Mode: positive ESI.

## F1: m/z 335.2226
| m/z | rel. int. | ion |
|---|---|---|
| 80.0546 | 16 |  |
| 87.0442 | 9 | C4H7O2+ |
| 89.0598 | 100 |  |
| 90.0631 | 3 |  |
| 102.0676 | 14 |  |
| 124.0809 | 8 |  |
| 133.0860 | 60 |  |
| 146.0939 | 4 |  |
| 155.0989 | 7 |  |
| 177.1122 | 20 |  |
| 199.1254 | 4 |  |
| 221.1383 | 6 |  |
| 283.1753 | 3 |  |
| 317.1438 | 5 |  |
Likely formula C20H30O4 ([M+H]+, ion C20H31O4+). Estimated probability 0.77. Eluted at 4.7 min.
Ranked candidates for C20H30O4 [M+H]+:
Prostaglandin J2, CCCCCC(O)C=CC1C(=O)C=CC1CC=CCCCC(=O)O 0.28
none of these 0.72

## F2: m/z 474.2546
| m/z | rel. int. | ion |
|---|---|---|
| 87.0442 | 30 | C4H7O2+ |
| 89.0598 | 25 | C4H9O2+ |
| 103.0390 | 55 | C4H7O3+ |
| 103.0754 | 8 | C5H11O2+ |
| 117.0547 | 100 | C5H9O3+ |
| 127.0754 | 30 | C7H11O2+ |
| 131.0703 | 4 | C6H11O3+ |
| 133.0860 | 20 | C6H13O3+ |
| 147.0652 | 6 | C6H11O4+ |
| 157.0862 | 10 | C8H13O3+ |
| 161.0811 | 11 | C7H13O4+ |
| 177.1121 | 4 |  |
| 201.1120 | 5 | C10H17O4+ |
| 375.1440 | 3 |  |
| 393.1582 | 3 |  |
| 421.1481 | 5 |  |
| 439.1632 | 4 |  |
| 439.2520 | 6 |  |
Tentatively COC(=O)COCCOCCOCCOCCOCCOCCOCCOCC(=O)O or a related isomer (C19H36O12, [M+NH4]+). Likely class: Carboxylic acids and derivatives. Estimated probability 0.51. Eluted at 4.8 min.
Ranked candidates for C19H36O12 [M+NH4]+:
COC(=O)COCCOCCOCCOCCOCCOCCOCCOCC(=O)O 0.21
none of these 0.79

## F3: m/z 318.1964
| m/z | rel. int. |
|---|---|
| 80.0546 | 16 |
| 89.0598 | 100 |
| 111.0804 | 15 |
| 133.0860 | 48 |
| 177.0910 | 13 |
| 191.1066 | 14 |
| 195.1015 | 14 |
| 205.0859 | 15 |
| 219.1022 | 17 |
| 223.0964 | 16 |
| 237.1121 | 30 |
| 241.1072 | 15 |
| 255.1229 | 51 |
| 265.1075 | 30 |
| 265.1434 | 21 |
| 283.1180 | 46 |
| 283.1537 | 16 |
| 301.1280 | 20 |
Fragments with one fitting formula: 111.0804 C7H11O+, 89.0598 C4H9O2+. Commonly read as 89.0598 (polyethylene glycol unit), though other structures fit. Eluted at 4.8 min.

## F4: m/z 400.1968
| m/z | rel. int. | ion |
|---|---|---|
| 89.0598 | 79 | C4H9O2+ |
| 99.0805 | 36 | C6H11O+ |
| 103.0390 | 62 | C4H7O3+ |
| 117.0547 | 69 | C5H9O3+ |
| 133.0860 | 74 | C6H13O3+ |
| 273.1124 | 36 | C16H17O4+ |
| 301.1073 | 33 | C17H17O5+ (loss of C2H13NO3) |
| 301.1437 | 56 | C18H21O4+ (loss of CH9NO4) |
| 319.1176 | 69 | C17H19O6+ (loss of C2H11NO2) |
| 319.1541 | 56 | C18H23O5+ (loss of CH7NO3) |
| 329.1384 | 43 | C19H21O5+ (loss of H9NO3) |
| 337.1282 | 56 | C17H21O7+ (loss of C2H9NO) |
| 347.1120 | 51 |  |
| 347.1492 | 86 | C19H23O6+ (loss of 2 H2O + NH3) |
| 365.1227 | 100 |  |
| 365.1604 | 94 | C19H25O7+ (loss of H2O + NH3) |
| 383.1333 | 49 |  |
| 383.1714 | 39 | C19H27O8+ (loss of NH3) |
Likely formula C19H26O8 ([M+NH4]+, ion C19H30NO8+). Estimated probability 0.99. Eluted at 4.8 min.

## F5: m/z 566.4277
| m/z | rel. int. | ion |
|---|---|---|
| 96.0808 | 15 | C6H10N+ |
| 113.1073 | 8 | C6H13N2+ |
| 114.0914 | 51 | C6H12NO+ |
| 208.1810 | 3 | C12H22N3+ |
| 209.1648 | 42 | C12H21N2O+ |
| 226.1915 | 12 | C12H24N3O+ |
| 227.1754 | 5 | C12H23N2O2+ |
| 228.1595 | 17 | C12H22NO3+ |
| 321.2646 | 3 |  |
| 322.2490 | 26 | C18H32N3O2+ |
| 339.2756 | 7 | C18H35N4O2+ |
| 340.2598 | 2 | C18H34N3O3+ |
| 341.2435 | 5 | C18H33N2O4+ |
| 434.3491 | 2 |  |
| 435.3329 | 19 | C24H43N4O3+ |
| 453.3433 | 5 | C24H45N4O4+ |
| 548.4171 | 42 | C30H54N5O4+ (loss of H2O) |
| 566.4278 | 100 | C30H56N5O5+ (precursor) |
[M+H]+ of C30H55N5O5; best candidate, uncertain: O=C1CCCCCNC(=O)CCCCCNC(=O)CCCCCNC(=O)CCCCCNC(=O)CCCCCN1. Estimated probability 0.58. Eluted at 4.8 min.
Ranked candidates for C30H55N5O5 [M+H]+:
O=C1CCCCCNC(=O)CCCCCNC(=O)CCCCCNC(=O)CCCCCNC(=O)CCCCCN1 0.58
none of these 0.42

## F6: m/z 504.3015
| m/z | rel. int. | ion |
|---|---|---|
| 87.0441 | 8 | C4H7O2+ |
| 89.0598 | 52 | C4H9O2+ (piece *CCOCCO) |
| 99.0805 | 4 |  |
| 117.0547 | 100 | C5H9O3+ |
| 133.0860 | 37 | C6H13O3+ (piece *CCOCCOCCO) |
| 161.0811 | 10 | C7H13O4+ |
| 177.1122 | 8 | C8H17O4+ (piece *CCOCCOCCOCCO) |
Likely COC(=O)COCCOCCOCCOCCOCCOCCOCCOCCOCCO (C21H42O12, [M+NH4]+). Likely class: Carboxylic acids and derivatives. Estimated probability 0.77. Eluted at 4.8 min.
Ranked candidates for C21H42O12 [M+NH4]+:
COC(=O)COCCOCCOCCOCCOCCOCCOCCOCCOCCO 0.77
none of these 0.23

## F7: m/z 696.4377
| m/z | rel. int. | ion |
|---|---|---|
| 87.0442 | 19 | C4H7O2+ |
| 89.0598 | 100 | C4H9O2+ (piece *CCOCCO) |
| 131.0703 | 5 | C6H11O3+ |
| 133.0859 | 61 | C6H13O3+ (piece *CCOCCOCCO) |
| 177.1122 | 14 | C8H17O4+ (piece *CCOCCOCCOCCO) |
Likely HO-PEG15-OH, OCCOCCOCCOCCOCCOCCOCCOCCOCCOCCOCCOCCOCCOCCOCCO (C30H62O16, [M+NH4]+). Likely class: Organooxygen compounds. Estimated probability 0.89. Eluted at 4.9 min.
Ranked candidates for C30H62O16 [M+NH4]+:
HO-PEG15-OH, OCCOCCOCCOCCOCCOCCOCCOCCOCCOCCOCCOCCOCCOCCOCCO 0.89
none of these 0.11

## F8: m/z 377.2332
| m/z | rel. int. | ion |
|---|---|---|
| 83.0493 | 16 | C5H7O+ |
| 87.0442 | 34 | C4H7O2+ |
| 89.0598 | 100 |  |
| 95.0492 | 13 | C6H7O+ |
| 99.0441 | 27 | C5H7O2+ |
| 107.0856 | 12 | C8H11+ |
| 109.0648 | 14 | C7H9O+ |
| 111.0441 | 18 | C6H7O2+ |
| 133.0860 | 52 |  |
| 155.0704 | 13 | C8H11O3+ |
| 225.1274 | 12 |  |
| 267.1382 | 13 |  |
| 271.1337 | 14 |  |
| 295.1331 | 14 |  |
| 313.1441 | 24 |  |
| 331.1555 | 19 |  |
| 341.1399 | 15 |  |
| 359.1530 | 32 |  |
Best ion formula, uncertain: C22H33O5+. A better scan would help confirm this. Estimated probability 0.70. Eluted at 4.9 min.

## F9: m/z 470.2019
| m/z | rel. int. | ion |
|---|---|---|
| 107.0855 | 22 | C8H11+ |
| 283.1331 | 23 |  |
| 311.1281 | 25 | C19H19O4+ |
| 325.1436 | 33 | C20H21O4+ |
| 329.1387 | 26 | C19H21O5+ |
| 343.1543 | 40 | C20H23O5+ |
| 353.1383 | 26 | C21H21O5+ |
| 357.1336 | 28 | C20H21O6+ |
| 371.1490 | 56 | C21H23O6+ (loss of CH9NO4) |
| 375.1443 | 28 | C20H23O7+ (loss of C2H9NO3) |
| 389.1213 | 26 |  |
| 389.1601 | 66 | C21H25O7+ (loss of CH7NO3) |
| 399.1407 | 45 |  |
| 407.1321 | 23 |  |
| 407.1772 | 33 |  |
| 417.1530 | 82 |  |
| 435.1680 | 100 |  |
| 453.1820 | 38 |  |
Likely formula C22H28O10 ([M+NH4]+, ion C22H32NO10+). Estimated probability 0.95. Eluted at 4.9 min.

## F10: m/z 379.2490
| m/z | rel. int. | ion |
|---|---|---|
| 80.0547 | 15 |  |
| 87.0442 | 10 | C4H7O2+ |
| 89.0598 | 100 |  |
| 102.0676 | 16 |  |
| 124.0809 | 8 |  |
| 133.0860 | 62 |  |
| 146.0938 | 4 |  |
| 155.0988 | 7 |  |
| 177.1122 | 20 |  |
| 199.1263 | 5 |  |
| 221.1385 | 6 |  |
| 283.1750 | 3 |  |
| 361.1697 | 4 |  |
Best ion formula, uncertain: C22H35O5+. Estimated probability 0.74. Eluted at 5.0 min.

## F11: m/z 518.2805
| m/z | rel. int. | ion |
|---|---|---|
| 87.0442 | 57 | C4H7O2+ |
| 89.0598 | 43 | C4H9O2+ |
| 99.0441 | 4 | C5H7O2+ |
| 103.0390 | 59 | C4H7O3+ |
| 103.0754 | 7 | C5H11O2+ |
| 111.0440 | 4 | C6H7O2+ |
| 113.0599 | 3 |  |
| 117.0547 | 100 | C5H9O3+ |
| 127.0754 | 24 | C7H11O2+ |
| 131.0704 | 6 | C6H11O3+ |
| 133.0860 | 31 | C6H13O3+ |
| 147.0652 | 5 | C6H11O4+ |
| 157.0862 | 9 | C8H13O3+ |
| 161.0811 | 11 | C7H13O4+ |
| 177.1122 | 5 | C8H17O4+ |
| 201.1117 | 5 | C10H17O4+ |
| 239.1486 | 4 | C10H23O6+ |
| 483.2809 | 4 |  |
[M+NH4]+ of C21H40O13; best candidate, uncertain: COC(=O)COCCOCCOCCOCCOCCOCCOCCOCCOCC(=O)O. Likely class: Carboxylic acids and derivatives. Estimated probability 0.64. Eluted at 5.0 min.
Ranked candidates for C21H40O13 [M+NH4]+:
COC(=O)COCCOCCOCCOCCOCCOCCOCCOCCOCC(=O)O 0.64
none of these 0.36

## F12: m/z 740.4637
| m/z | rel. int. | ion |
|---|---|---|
| 87.0442 | 21 | C4H7O2+ |
| 89.0598 | 100 | C4H9O2+ (piece *CCOCCO) |
| 131.0703 | 5 | C6H11O3+ |
| 133.0860 | 58 | C6H13O3+ (piece *CCOCCOCCO) |
| 177.1122 | 13 | C8H17O4+ (piece *CCOCCOCCOCCO) |
Likely HO-PEG16-OH, OCCOCCOCCOCCOCCOCCOCCOCCOCCOCCOCCOCCOCCOCCOCCOCCO (C32H66O17, [M+NH4]+). Likely class: Organooxygen compounds. Estimated probability 0.84. Eluted at 5.0 min.
Ranked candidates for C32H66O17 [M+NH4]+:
HO-PEG16-OH, OCCOCCOCCOCCOCCOCCOCCOCCOCCOCCOCCOCCOCCOCCOCCOCCO 0.84
none of these 0.16

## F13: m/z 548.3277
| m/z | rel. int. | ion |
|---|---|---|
| 87.0442 | 10 | C4H7O2+ |
| 89.0598 | 53 | C4H9O2+ (piece *CCOCCO) |
| 117.0547 | 100 | C5H9O3+ |
| 131.0704 | 3 |  |
| 133.0860 | 34 | C6H13O3+ (piece *CCOCCOCCO) |
| 161.0810 | 11 | C7H13O4+ |
| 177.1124 | 8 | C8H17O4+ (piece *CCOCCOCCOCCO) |
Likely COC(=O)COCCOCCOCCOCCOCCOCCOCCOCCOCCOCCO (C23H46O13, [M+NH4]+). Likely class: Carboxylic acids and derivatives. Estimated probability 0.73. Eluted at 5.0 min.
Ranked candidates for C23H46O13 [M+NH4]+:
COC(=O)COCCOCCOCCOCCOCCOCCOCCOCCOCCOCCO 0.73
O=C(O)CCOCCOCCOCCOCCOCCOCCOCCOCCOCCOCCO 0.04
none of these 0.23

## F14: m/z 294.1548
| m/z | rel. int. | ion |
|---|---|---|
| 87.0442 | 100 | C4H7O2+ |
| 105.0547 | 32 | C4H9O3+ |
| 155.0703 | 33 | C8H11O3+ |
| 173.0809 | 31 | C8H13O4+ |
| 191.0914 | 23 | C8H15O5+ |
| 259.1173 | 6 | C12H19O6+ (loss of H2O + NH3) |
[M+NH4]+ of C12H20O7; best candidate, uncertain: 3R-[3R-(3R-Hydroxybutyryloxy)-butyryloxy)buteric acid, CC(O)CC(=O)OC(C)CC(=O)OC(C)CC(=O)O. Likely class: Carboxylic acids and derivatives. Estimated probability 0.70. Eluted at 5.1 min.
Ranked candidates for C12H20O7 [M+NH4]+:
3R-[3R-(3R-Hydroxybutyryloxy)-butyryloxy)buteric acid, CC(O)CC(=O)OC(C)CC(=O)OC(C)CC(=O)O 0.70
none of these 0.30

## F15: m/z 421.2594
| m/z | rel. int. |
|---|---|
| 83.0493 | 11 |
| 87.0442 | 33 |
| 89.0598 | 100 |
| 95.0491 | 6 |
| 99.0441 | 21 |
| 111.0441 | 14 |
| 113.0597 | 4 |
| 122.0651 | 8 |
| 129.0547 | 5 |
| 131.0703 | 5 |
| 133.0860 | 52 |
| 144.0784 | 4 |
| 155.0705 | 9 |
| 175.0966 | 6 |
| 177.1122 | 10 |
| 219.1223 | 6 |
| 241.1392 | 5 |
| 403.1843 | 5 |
Fragments with one fitting formula: 155.0705 C8H11O3+, 133.0860 C6H13O3+, 129.0547 C6H9O3+, 111.0441 C6H7O2+, 99.0441 C5H7O2+, 95.0491 C6H7O+, 89.0598 C4H9O2+, 87.0442 C4H7O2+, 83.0493 C5H7O+. Commonly read as 133.0860 (polyethylene glycol unit), 89.0598 (polyethylene glycol unit), though other structures fit. Ranked ion formulas (unconfirmed): C24H37O6+ (score 0.32, explains 89%). Eluted at 5.1 min.

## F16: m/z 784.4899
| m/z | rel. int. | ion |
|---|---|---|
| 87.0442 | 21 | C4H7O2+ |
| 89.0598 | 100 | C4H9O2+ (piece *CCOCCO) |
| 131.0704 | 5 | C6H11O3+ |
| 133.0860 | 56 | C6H13O3+ (piece *CCOCCOCCO) |
| 177.1122 | 11 | C8H17O4+ (piece *CCOCCOCCOCCO) |
Likely HO-PEG17-OH, OCCOCCOCCOCCOCCOCCOCCOCCOCCOCCOCCOCCOCCOCCOCCOCCOCCO (C34H70O18, [M+NH4]+). Likely class: Organooxygen compounds. Estimated probability 0.87. Eluted at 5.1 min.
Ranked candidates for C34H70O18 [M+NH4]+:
HO-PEG17-OH, OCCOCCOCCOCCOCCOCCOCCOCCOCCOCCOCCOCCOCCOCCOCCOCCOCCO 0.87
none of these 0.13

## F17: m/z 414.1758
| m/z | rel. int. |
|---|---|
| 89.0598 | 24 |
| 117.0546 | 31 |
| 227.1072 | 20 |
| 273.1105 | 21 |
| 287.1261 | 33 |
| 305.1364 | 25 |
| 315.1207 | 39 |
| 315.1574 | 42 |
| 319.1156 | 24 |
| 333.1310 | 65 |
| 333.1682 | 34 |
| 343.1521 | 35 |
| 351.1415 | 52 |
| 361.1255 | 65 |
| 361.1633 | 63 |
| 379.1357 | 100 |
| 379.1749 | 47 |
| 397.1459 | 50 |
Ion formula C19H28NO9+; adduct and structure open. A better scan would help confirm this. Eluted at 5.1 min.

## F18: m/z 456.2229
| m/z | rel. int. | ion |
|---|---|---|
| 283.1333 | 27 |  |
| 311.1278 | 31 | C19H19O4+ |
| 315.1227 | 28 |  |
| 329.1386 | 42 | C19H21O5+ |
| 339.1595 | 28 | C21H23O4+ |
| 357.1327 | 49 | C20H21O6+ (loss of C2H13NO3) |
| 357.1706 | 51 | C21H25O5+ (loss of CH9NO4) |
| 361.1281 | 27 | C19H21O7+ (loss of C3H13NO2) |
| 375.1439 | 78 | C20H23O7+ (loss of C2H11NO2) |
| 375.1820 | 39 |  |
| 385.1268 | 25 |  |
| 385.1652 | 43 | C22H25O6+ (loss of H9NO3) |
| 393.1534 | 51 | C20H25O8+ (loss of C2H9NO) |
| 403.1380 | 67 |  |
| 403.1768 | 67 |  |
| 421.1493 | 100 |  |
| 421.1910 | 46 |  |
| 439.1562 | 45 |  |
Likely formula C22H30O9 ([M+NH4]+, ion C22H34NO9+). Estimated probability 0.93. Eluted at 5.2 min.

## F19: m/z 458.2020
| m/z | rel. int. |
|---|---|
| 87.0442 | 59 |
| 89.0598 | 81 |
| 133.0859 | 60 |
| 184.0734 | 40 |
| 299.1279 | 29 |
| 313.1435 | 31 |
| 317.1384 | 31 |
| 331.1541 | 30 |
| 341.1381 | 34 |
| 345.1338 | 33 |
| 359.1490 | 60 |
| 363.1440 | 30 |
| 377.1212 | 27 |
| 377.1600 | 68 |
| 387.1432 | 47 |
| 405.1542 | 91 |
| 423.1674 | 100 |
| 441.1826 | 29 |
Fragments with one fitting formula: 133.0859 C6H13O3+, 89.0598 C4H9O2+, 87.0442 C4H7O2+. Commonly read as 133.0859 (polyethylene glycol unit), 89.0598 (polyethylene glycol unit), though other structures fit. Eluted at 5.2 min.

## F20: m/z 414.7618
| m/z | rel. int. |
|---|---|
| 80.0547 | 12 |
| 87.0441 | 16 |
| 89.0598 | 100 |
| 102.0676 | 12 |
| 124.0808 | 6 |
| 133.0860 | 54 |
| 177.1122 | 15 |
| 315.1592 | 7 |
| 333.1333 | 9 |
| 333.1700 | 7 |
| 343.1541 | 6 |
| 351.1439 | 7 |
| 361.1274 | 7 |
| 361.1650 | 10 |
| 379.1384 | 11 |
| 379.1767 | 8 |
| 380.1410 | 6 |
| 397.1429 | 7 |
Fragments with one fitting formula: 133.0860 C6H13O3+, 89.0598 C4H9O2+, 87.0441 C4H7O2+. Commonly read as 133.0860 (polyethylene glycol unit), 89.0598 (polyethylene glycol unit), though other structures fit. Eluted at 5.2 min.

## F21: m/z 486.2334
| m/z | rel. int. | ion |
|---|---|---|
| 95.0492 | 35 | C6H7O+ |
| 99.0441 | 100 | C5H7O2+ |
| 109.0648 | 35 | C7H9O+ |
| 345.1338 | 31 |  |
| 359.1489 | 31 | C20H23O6+ |
| 369.1707 | 33 | C22H25O5+ |
| 373.1265 | 31 |  |
| 387.1433 | 50 | C21H23O7+ (loss of C2H13NO3) |
| 387.1819 | 44 |  |
| 391.1355 | 35 |  |
| 405.1507 | 64 |  |
| 415.1364 | 28 |  |
| 415.1815 | 38 |  |
| 423.1639 | 33 | C21H27O9+ (loss of C2H9NO) |
| 433.1370 | 56 |  |
| 433.1987 | 55 |  |
| 451.1517 | 75 |  |
| 451.2035 | 34 |  |
Best ion formula, uncertain: C23H36NO10+. Estimated probability 0.57. Eluted at 5.2 min.

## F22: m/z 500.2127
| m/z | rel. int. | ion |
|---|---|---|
| 95.0492 | 49 | C6H7O+ |
| 99.0441 | 62 | C5H7O2+ |
| 109.0650 | 56 | C7H9O+ |
| 119.0855 | 47 | C9H11+ |
| 123.0805 | 49 | C8H11O+ |
| 167.0706 | 48 | C9H11O3+ |
| 173.0962 | 55 | C12H13O+ |
| 341.1384 | 54 | C20H21O5+ |
| 355.1543 | 59 | C21H23O5+ |
| 373.1649 | 49 | C21H25O6+ |
| 383.1449 | 53 |  |
| 387.1435 | 54 | C21H23O7+ |
| 401.1580 | 92 |  |
| 419.1732 | 96 |  |
| 429.1445 | 64 |  |
| 429.1948 | 47 |  |
| 447.1600 | 100 |  |
| 465.1775 | 100 |  |
Likely formula C23H30O11 ([M+NH4]+, ion C23H34NO11+). Estimated probability 0.94. Eluted at 5.3 min.

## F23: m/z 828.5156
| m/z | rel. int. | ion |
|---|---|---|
| 87.0442 | 24 | C4H7O2+ |
| 89.0598 | 100 | C4H9O2+ (piece *CCOCCO) |
| 131.0704 | 5 | C6H11O3+ |
| 133.0860 | 54 | C6H13O3+ (piece *CCOCCOCCO) |
| 177.1123 | 11 | C8H17O4+ (piece *CCOCCOCCOCCO) |
Likely OCCOCCOCCOCCOCCOCCOCCOCCOCCOCCOCCOCCOCCOCCOCCOCCOCCOCCO (C36H74O19, [M+NH4]+). Likely class: Organooxygen compounds. Estimated probability 0.70. Eluted at 5.3 min.
Ranked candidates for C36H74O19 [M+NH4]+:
OCCOCCOCCOCCOCCOCCOCCOCCOCCOCCOCCOCCOCCOCCOCCOCCOCCOCCO 0.70
none of these 0.30

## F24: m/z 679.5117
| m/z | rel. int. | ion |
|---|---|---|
| 83.0856 | 4 | C6H11+ |
| 89.0599 | 3 |  |
| 100.1121 | 39 | C6H14N+ |
| 111.0440 | 4 | C6H7O2+ |
| 128.0705 | 6 | C6H10NO2+ |
| 139.0865 | 5 | C7H11N2O+ |
| 182.1542 | 14 | C11H20NO+ |
| 209.1650 | 38 | C12H21N2O+ |
| 210.1490 | 43 | C12H20NO2+ |
| 226.1915 | 7 | C12H24N3O+ |
| 227.1757 | 4 | C12H23N2O2+ |
| 228.1598 | 4 | C12H22NO3+ |
| 326.2805 | 7 | C18H36N3O2+ |
| 336.2285 | 7 | C18H30N3O3+ |
| 435.3338 | 5 | C24H43N4O3+ |
| 452.3600 | 5 | C24H46N5O3+ |
| 661.5012 | 15 | C36H65N6O5+ (loss of H2O) |
| 679.5120 | 100 | C36H67N6O6+ (precursor) |
Tentatively O=C1CCCCC(=O)NCCCCCCNC(=O)CCCCC(=O)NCCCCCCNC(=O)CCCCC(=O)NCCCCCCN1 or a related isomer (C36H66N6O6, [M+H]+). Likely class: Lactams. Estimated probability 0.51. Eluted at 5.4 min.
Ranked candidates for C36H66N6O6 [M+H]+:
O=C1CCCCC(=O)NCCCCCCNC(=O)CCCCC(=O)NCCCCCCNC(=O)CCCCC(=O)NCCCCCCN1 0.35
none of these 0.65

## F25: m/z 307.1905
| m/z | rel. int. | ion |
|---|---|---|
| 87.0442 | 21 | C4H7O2+ |
| 107.0856 | 30 | C8H11+ |
| 119.0857 | 14 | C9H11+ |
| 121.1012 | 17 | C9H13+ |
| 133.1013 | 13 | C10H13+ |
| 135.0805 | 15 | C9H11O+ |
| 145.1012 | 14 | C11H13+ |
| 148.1121 | 100 |  |
| 149.0962 | 25 | C10H13O+ |
| 159.1169 | 24 | C12H15+ |
| 187.1118 | 21 | C13H15O+ |
| 205.1224 | 20 | C13H17O2+ |
| 233.1171 | 13 | C14H17O3+ (loss of C4H10O) |
| 243.1747 | 15 | C17H23O+ (loss of CH2O2 + H2O) |
| 261.1852 | 13 | C17H25O2+ (loss of CH2O2) |
| 271.1696 | 20 | C18H23O2+ (loss of 2 H2O) |
| 289.1446 | 17 |  |
| 289.1805 | 18 | C18H25O3+ (loss of H2O) |
Ion formula C18H27O4+; adduct and structure open. Estimated probability 1.00. Eluted at 5.5 min.

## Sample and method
Source given for the study: environmental samples
Acquired on: Q Exactive
Study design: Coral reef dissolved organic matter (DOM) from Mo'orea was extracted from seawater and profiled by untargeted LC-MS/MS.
Method: Q Exactive LC-MS/MS, PPL extract
Material: seawater DOM (PPL extract)
Setting: coral reef, Mo'orea
Dataset: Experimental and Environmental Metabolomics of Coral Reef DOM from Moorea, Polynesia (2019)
